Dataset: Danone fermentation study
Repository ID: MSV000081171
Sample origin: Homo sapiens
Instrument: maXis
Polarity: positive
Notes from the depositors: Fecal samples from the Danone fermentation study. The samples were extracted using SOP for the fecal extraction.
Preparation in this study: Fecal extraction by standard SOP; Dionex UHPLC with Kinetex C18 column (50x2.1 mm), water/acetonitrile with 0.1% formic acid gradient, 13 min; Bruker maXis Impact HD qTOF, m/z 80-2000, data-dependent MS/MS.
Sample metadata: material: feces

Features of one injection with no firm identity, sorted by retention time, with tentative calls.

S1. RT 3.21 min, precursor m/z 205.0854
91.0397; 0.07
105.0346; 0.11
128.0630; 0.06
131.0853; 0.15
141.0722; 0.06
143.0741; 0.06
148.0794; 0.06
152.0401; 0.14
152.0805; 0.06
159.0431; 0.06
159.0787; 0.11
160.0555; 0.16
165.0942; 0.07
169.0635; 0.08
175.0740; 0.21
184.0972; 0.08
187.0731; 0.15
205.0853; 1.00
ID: Ion formula probably C12H13O3+.

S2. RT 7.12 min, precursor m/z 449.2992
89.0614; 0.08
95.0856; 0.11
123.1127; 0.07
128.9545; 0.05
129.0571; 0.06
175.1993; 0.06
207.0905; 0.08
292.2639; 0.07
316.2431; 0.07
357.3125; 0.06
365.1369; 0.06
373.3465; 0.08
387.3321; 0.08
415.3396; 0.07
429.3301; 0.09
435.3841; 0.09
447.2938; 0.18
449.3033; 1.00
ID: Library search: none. Formula: undetermined. Fragments with one fitting formula: 95.0856 C7H11+.

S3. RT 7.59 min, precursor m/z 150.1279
105.0333; 0.01
134.0970; 0.02 "C9H12N+ (loss of CH4)"
135.1038; 0.14 "C9H13N+•"
136.1073; 0.01
150.1274; 1.00 "precursor"
ID: Ion formula probably C10H16N+.

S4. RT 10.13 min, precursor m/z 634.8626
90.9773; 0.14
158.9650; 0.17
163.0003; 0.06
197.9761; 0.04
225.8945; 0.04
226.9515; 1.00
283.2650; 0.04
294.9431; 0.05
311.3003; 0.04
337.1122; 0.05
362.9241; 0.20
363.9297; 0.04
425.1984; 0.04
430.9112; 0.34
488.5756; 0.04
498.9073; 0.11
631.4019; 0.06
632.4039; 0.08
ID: Reads as inorganic or metal-containing ion.

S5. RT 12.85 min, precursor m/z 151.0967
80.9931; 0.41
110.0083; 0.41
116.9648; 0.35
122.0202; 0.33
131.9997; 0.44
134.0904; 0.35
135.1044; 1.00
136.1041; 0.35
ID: C6H15O4+; most likely C6H14O4 as [M+H]+. No structure assigned.
